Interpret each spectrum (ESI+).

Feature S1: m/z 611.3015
strong (>30%): 107.086 [C8H11+] 125.096 211.094 [C9H16NaO4+] 227.128 [C12H19O4+] 611.302 [C29H48NaO12+ precursor]
medium (5-30%): 55.055 [C4H7+] 59.050 [C3H7O+] 81.070 [C6H9+] 83.086 [C6H11+] 93.070 [C7H9+] 95.085 [C7H11+] 97.101 [C7H13+] 99.044 [C5H7O2+] 109.101 [C8H13+] 111.080 [C7H11O+] 121.101 123.080 143.107 [C8H15O2+] 189.112 [C9H17O4+] 197.079 [C8H14NaO4+] 225.109 [C10H18NaO4+] 423.194
Interpretation: Best ion formula, uncertain: C29H48NaO12+. Retention 3.5 min.

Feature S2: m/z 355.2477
strong (>30%): 71.086 [C5H11+] 81.070 [C6H9+] 83.086 [C6H11+] 93.070 [C7H9+] 95.085 [C7H11+] 99.044 [C5H7O2+] 99.080 [C6H11O+] 107.085 [C8H11+] 109.101 [C8H13+] 111.080 [C7H11O+] 119.086 [C9H11+] 121.101 125.096 137.096 [C9H13O+] 151.112 [C10H15O+] 155.107 [C9H15O2+] 163.075 [C10H11O2+] 263.200 [C17H27O2+ loss of C3H8O3] 281.211 [C17H29O3+ loss of C3H6O2]
medium (5-30%): 67.055 [C5H7+] 123.080 127.075 [C7H11O2+]
Interpretation: C20H35O5+; most likely C20H34O5 as [M+H]+. No structure assigned. Confidence 0.77. Retention 3.5 min.

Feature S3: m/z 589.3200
strong (>30%): 83.086 [C6H11+] 97.101 [C7H13+] 125.096 189.112 [C9H17O4+] 227.128 [C12H19O4+] 245.138 [C12H21O5+]
medium (5-30%): 55.055 [C4H7+] 59.050 [C3H7O+] 67.055 [C5H7+] 107.086 [C8H11+] 109.101 [C8H13+] 111.080 [C7H11O+] 123.080 153.091 [C9H13O2+] 171.102 [C9H15O3+] 175.097 [C8H15O4+] 213.112 [C11H17O4+] 293.210 [C18H29O3+] 383.206 [C20H31O7+] 397.222 [C21H33O7+] 399.238 [C21H35O7+] 401.216 [C20H33O8+]
Interpretation: Best ion formula, uncertain: C29H49O12+. Retention 3.5 min.

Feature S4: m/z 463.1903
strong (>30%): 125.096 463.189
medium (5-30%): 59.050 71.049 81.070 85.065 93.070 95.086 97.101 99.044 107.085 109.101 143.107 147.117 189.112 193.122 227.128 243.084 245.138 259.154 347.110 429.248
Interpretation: Low-mass fragments fit 147.117 C11H15+, 109.101 C8H13+, 107.085 C8H11+, 97.101 C7H13+, 95.086 C7H11+, 93.070 C7H9+, 81.070 C6H9+, 59.050 C3H7O+. Tentative formulas, best first: C19H31N2O11+ (95% of fragment height). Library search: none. Retention 3.4 min.

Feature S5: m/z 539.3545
strong (>30%): 67.055 [C5H7+] 81.070 [C6H9+] 93.070 [C7H9+] 97.101 [C7H13+] 107.086 [C8H11+] 125.096 189.112 [C9H17O4+] 227.128 [C12H19O4+] 245.138 [C12H21O5+] 277.216 [C18H29O2+]
medium (5-30%): 55.055 [C4H7+] 69.070 [C5H9+] 79.054 [C6H7+] 83.086 [C6H11+] 95.086 [C7H11+] 99.080 [C6H11O+] 109.101 [C8H13+] 121.101 133.101 [C10H13+] 147.117 [C11H15+] 151.112 [C10H15O+] 153.091 [C9H13O2+]
Interpretation: Best ion formula, uncertain: C30H51O8+. This scan alone may not settle the call. Confidence 0.80. Retention 3.4 min.

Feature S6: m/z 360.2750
strong (>30%): 81.070 [C6H9+] 95.086 [C7H11+] 107.085 [C8H11+] 109.065 [C7H9O+] 111.080 [C7H11O+] 125.096 155.107 [C9H15O2+] 211.169 [C13H23O2+] 279.195 [C17H27O3+ loss of C2H11NO2]
medium (5-30%): 93.070 [C7H9+] 99.080 [C6H11O+] 109.101 [C8H13+] 121.101 127.112 [C8H15O+] 133.101 [C10H13+] 147.117 [C11H15+] 149.096 [C10H13O+] 175.112 [C12H15O+] 189.112 [C9H17O4+] 193.159 [C13H21O+] 261.185 [C17H25O2+ loss of C2H13NO3] 297.205 [C17H29O4+ loss of C2H9NO]
Interpretation: Best ion formula, uncertain: C19H38NO5+. Confidence 0.57. Retention 3.4 min.

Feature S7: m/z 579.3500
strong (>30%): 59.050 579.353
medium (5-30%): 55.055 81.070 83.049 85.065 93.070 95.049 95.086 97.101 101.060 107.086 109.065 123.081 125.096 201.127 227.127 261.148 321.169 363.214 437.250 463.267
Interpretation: Low-mass fragments fit 107.086 C8H11+, 97.101 C7H13+, 95.086 C7H11+, 93.070 C7H9+, 81.070 C6H9+, 59.050 C3H7O+, 55.055 C4H7+. Tentative formulas, best first: C30H52NaO9+ (100% of fragment height); C32H51O9+ (96% of fragment height). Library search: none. Retention 3.4 min.

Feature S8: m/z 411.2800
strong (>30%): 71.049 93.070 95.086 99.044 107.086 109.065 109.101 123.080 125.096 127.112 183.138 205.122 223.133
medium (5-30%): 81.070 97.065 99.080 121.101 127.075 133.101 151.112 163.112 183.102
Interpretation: Low-mass fragments fit 133.101 C10H13+, 109.101 C8H13+, 107.086 C8H11+, 95.086 C7H11+, 93.070 C7H9+, 81.070 C6H9+, 71.049 C4H7O+. Formula: undetermined. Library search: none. Retention 3.5 min.

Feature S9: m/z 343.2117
strong (>30%): 55.055 [C4H7+] 71.086 [C5H11+] 81.070 [C6H9+] 83.086 [C6H11+] 85.028 [C4H5O2+] 93.070 [C7H9+] 95.086 [C7H11+] 97.101 [C7H13+] 99.044 [C5H7O2+] 99.080 [C6H11O+] 105.034 [C7H5O+] 107.086 [C8H11+] 125.096 163.075 [C10H11O2+] 189.112 [C9H17O4+] 343.215 [C18H31O6+ precursor]
medium (5-30%): 59.050 [C3H7O+] 67.055 [C5H7+] 109.101 [C8H13+] 111.080 [C7H11O+] 121.101 123.080
Interpretation: Best ion formula, uncertain: C18H31O6+. This scan alone may not settle the call. Confidence 0.82. Retention 3.4 min.

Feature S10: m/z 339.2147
strong (>30%): 71.086 [C5H11+] 81.070 [C6H9+] 85.065 [C5H9O+] 93.070 [C7H9+] 95.086 [C7H11+] 99.044 [C5H7O2+] 99.080 [C6H11O+] 105.070 [C8H9+] 107.085 [C8H11+] 109.065 [C7H9O+] 109.101 [C8H13+] 119.086 [C9H11+] 121.101 123.080 137.060 [C8H9O2+] 151.075 [C9H11O2+] 151.112 [C10H15O+] 153.091 [C9H13O2+] 163.112 [C11H15O+] 211.094 303.158 339.214 [C19H31O5+ precursor]
Interpretation: C19H31O5+; most likely C19H30O5 as [M+H]+. No structure assigned. This scan alone may not settle the call. Confidence 0.75. Retention 3.5 min.
Chance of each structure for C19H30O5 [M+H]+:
- idebenone, COC1=C(OC)C(=O)C(CCCCCCCCCCO)=C(C)C1=O (0.19)
- none of these (0.81)

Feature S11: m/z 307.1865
strong (>30%): 81.070 [C6H9+] 85.065 [C5H9O+] 93.070 [C7H9+] 95.086 [C7H11+] 107.086 [C8H11+] 109.065 [C7H9O+] 123.080 271.169 289.179 [C16H26NaO3+ loss of H2O] 307.188 [C16H28NaO4+ precursor]
medium (5-30%): 57.070 [C4H9+] 71.086 [C5H11+] 99.044 [C5H7O2+] 99.080 [C6H11O+] 105.070 [C8H9+] 109.101 [C8H13+] 133.101 [C10H13+] 135.080 137.096 [C9H13O+] 149.096 [C10H13O+] 151.075 [C9H11O2+] 163.112 [C11H15O+]
Interpretation: Best ion formula, uncertain: C16H28NaO4+. This ion alone may not settle the call. Confidence 0.88. Retention 3.5 min.

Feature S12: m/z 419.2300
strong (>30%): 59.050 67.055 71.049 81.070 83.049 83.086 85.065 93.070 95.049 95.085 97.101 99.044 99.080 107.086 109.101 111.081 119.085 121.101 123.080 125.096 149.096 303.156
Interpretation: Low-mass fragments fit 119.085 C9H11+, 109.101 C8H13+, 107.086 C8H11+, 97.101 C7H13+, 95.085 C7H11+, 93.070 C7H9+, 83.086 C6H11+, 81.070 C6H9+, 71.049 C4H7O+, 67.055 C5H7+, 59.050 C3H7O+. Tentative formulas, best first: C20H35O9+ (100% of fragment height). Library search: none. Retention 3.4 min.

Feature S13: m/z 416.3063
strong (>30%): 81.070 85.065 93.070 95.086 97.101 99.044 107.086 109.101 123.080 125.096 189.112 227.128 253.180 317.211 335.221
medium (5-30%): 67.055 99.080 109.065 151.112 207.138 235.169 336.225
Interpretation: Low-mass fragments fit 109.101 C8H13+, 107.086 C8H11+, 97.101 C7H13+, 95.086 C7H11+, 93.070 C7H9+, 81.070 C6H9+, 67.055 C5H7+. Formula: undetermined. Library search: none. Retention 3.4 min.

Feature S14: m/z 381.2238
strong (>30%): 381.225 [C21H33O6+ precursor]
medium (5-30%): 71.049 [C4H7O+] 81.070 [C6H9+] 85.065 [C5H9O+] 93.070 [C7H9+] 95.049 [C6H7O+] 95.086 [C7H11+] 99.044 [C5H7O2+] 99.080 [C6H11O+] 105.070 [C8H9+] 107.085 [C8H11+] 109.065 [C7H9O+] 109.101 [C8H13+] 111.080 [C7H11O+] 119.086 [C9H11+] 121.101 123.080 125.096 127.112 [C8H15O+] 133.101 [C10H13+] 149.096 [C10H13O+] 155.107 [C9H15O2+]
Interpretation: Best ion formula, uncertain: C21H33O6+. Confidence 0.64. Retention 3.5 min.

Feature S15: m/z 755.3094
strong (>30%): 79.054 [C6H7+] 91.054 [C7H7+] 93.070 [C7H9+] 95.049 [C6H7O+] 105.070 [C8H9+] 117.070 [C9H9+] 129.070 [C10H9+] 131.086 [C10H11+] 143.085 [C11H11+] 155.086 [C12H11+] 167.086 [C13H11+] 169.101 [C13H13+] 195.117 [C15H15+] 253.158 [C18H21O+] 755.312 [C34H52NaO17+ precursor]
medium (5-30%): 67.055 [C5H7+] 81.070 [C6H9+] 83.049 [C5H7O+] 119.086 [C9H11+] 141.070 [C11H9+] 313.180 [C20H25O3+] 695.289 [C32H48NaO15+ loss of C2H4O2]
Interpretation: Best ion formula, uncertain: C34H52NaO17+. This ion alone may not settle the call. Confidence 0.73. Retention 3.4 min.

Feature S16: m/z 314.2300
strong (>30%): 67.055 [C5H7+] 69.070 [C5H9+] 81.070 [C6H9+] 93.070 [C7H9+] 95.085 [C7H11+] 107.085 [C8H11+] 109.101 [C8H13+] 121.101 125.060 [C7H9O2+] 149.060 [C9H9O2+] 279.196 [C17H27O3+ loss of H2O + NH3]
medium (5-30%): 71.086 [C5H11+] 83.086 [C6H11+] 99.080 [C6H11O+] 113.096 [C7H13O+] 123.117 [C9H15+] 135.117 [C10H15+] 139.112 [C9H15O+] 149.133 [C11H17+] 183.102 [C10H15O3+] 251.200 [C16H27O2+ loss of CH5NO2] 261.185 [C17H25O2+ loss of 2 H2O + NH3]
Interpretation: C17H32NO4+; most likely C17H28O4 as [M+NH4]+. No structure assigned. Confidence 0.80. Retention 3.4 min.

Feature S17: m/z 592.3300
strong (>30%): 125.096 189.112 [C9H17O4+] 227.128 [C12H19O4+]
medium (5-30%): 67.055 [C5H7+] 81.070 [C6H9+] 83.086 [C6H11+] 93.070 [C7H9+] 97.101 [C7H13+] 107.085 [C8H11+] 109.101 [C8H13+] 111.080 [C7H11O+] 143.070 [C7H11O3+] 153.091 [C9H13O2+] 171.102 [C9H15O3+] 199.096 [C10H15O4+] 213.112 [C11H17O4+] 228.131 245.138 [C12H21O5+] 277.216 [C18H29O2+] 387.201 [C19H31O8+] 399.238 [C21H35O7+] 439.269 [C24H39O7+]
Interpretation: Best ion formula, uncertain: C28H50NO12+. Retention 3.4 min.

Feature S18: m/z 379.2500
strong (>30%): 71.086 [C5H11+] 81.070 [C6H9+] 93.070 [C7H9+] 95.086 [C7H11+] 97.101 [C7H13+] 99.044 [C5H7O2+] 99.080 [C6H11O+] 107.086 [C8H11+] 121.101 125.096 173.117 [C9H17O3+] 189.112 [C9H17O4+] 209.117 [C12H17O3+] 227.128 [C12H19O4+] 343.212 344.215 379.247 [C22H35O5+ precursor]
medium (5-30%): 59.050 [C3H7O+] 109.101 [C8H13+] 125.060 [C7H9O2+] 133.101 [C10H13+] 187.133 [C10H19O3+]
Interpretation: Best ion formula, uncertain: C22H35O5+. Confidence 0.74. Retention 3.4 min.

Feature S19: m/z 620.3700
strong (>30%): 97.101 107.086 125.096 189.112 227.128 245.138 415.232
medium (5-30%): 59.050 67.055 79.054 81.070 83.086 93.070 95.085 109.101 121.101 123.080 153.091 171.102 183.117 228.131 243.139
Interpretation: Low-mass fragments fit 109.101 C8H13+, 107.086 C8H11+, 97.101 C7H13+, 95.085 C7H11+, 93.070 C7H9+, 83.086 C6H11+, 81.070 C6H9+, 79.054 C6H7+, 67.055 C5H7+, 59.050 C3H7O+. Formula: undetermined. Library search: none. Retention 3.5 min.

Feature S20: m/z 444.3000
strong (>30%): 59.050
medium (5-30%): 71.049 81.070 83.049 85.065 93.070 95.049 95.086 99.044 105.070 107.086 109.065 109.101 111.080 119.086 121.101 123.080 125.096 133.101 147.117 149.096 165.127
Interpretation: Low-mass fragments fit 147.117 C11H15+, 133.101 C10H13+, 119.086 C9H11+, 109.101 C8H13+, 107.086 C8H11+, 105.070 C8H9+, 95.086 C7H11+, 93.070 C7H9+, 81.070 C6H9+, 71.049 C4H7O+, 59.050 C3H7O+. Tentative formulas, best first: C29H38N3O+ (94% of fragment height). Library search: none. Retention 3.4 min.

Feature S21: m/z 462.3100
strong (>30%): 125.096 189.112 [C9H17O4+] 201.148 [C11H21O3+] 227.128 [C12H19O4+] 245.138 [C12H21O5+] 257.175 [C14H25O4+] 427.269 [C23H39O7+ loss of H2O + NH3]
medium (5-30%): 59.050 [C3H7O+] 81.070 [C6H9+] 83.086 [C6H11+] 85.065 [C5H9O+] 93.070 [C7H9+] 95.085 [C7H11+] 97.101 [C7H13+] 99.044 [C5H7O2+] 107.086 [C8H11+] 109.101 [C8H13+] 137.133 [C10H17+] 147.117 [C11H15+] 228.131 275.161 428.273
Interpretation: C23H44NO8+; most likely C23H40O8 as [M+NH4]+. No structure assigned. Confidence 0.76. Retention 3.5 min.

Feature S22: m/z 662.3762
strong (>30%): 59.050 [C3H7O+] 125.096 213.112 [C11H17O4+] 227.128 [C12H19O4+]
medium (5-30%): 67.054 [C5H7+] 83.049 [C5H7O+] 83.086 [C6H11+] 95.086 [C7H11+] 97.101 [C7H13+] 107.086 [C8H11+] 109.101 [C8H13+] 111.080 [C7H11O+] 163.112 [C11H15O+] 167.107 [C10H15O2+] 175.097 [C8H15O4+] 189.112 [C9H17O4+] 191.107 [C12H15O2+] 228.131 245.138 [C12H21O5+] 383.206 [C20H31O7+] 401.216 [C20H33O8+] 439.233 [C23H35O8+]
Interpretation: Best ion formula, uncertain: C32H56NO13+. Confidence 0.78. Retention 3.5 min.

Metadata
Organism: Homo sapiens
Mass spectrometer: Q Exactive
Method: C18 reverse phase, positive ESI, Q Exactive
Time: day 6
Material: oral cavity swab
Extract: ethanol-water (9:1)
Tags: SEED, untargeted metabolomics, fecal
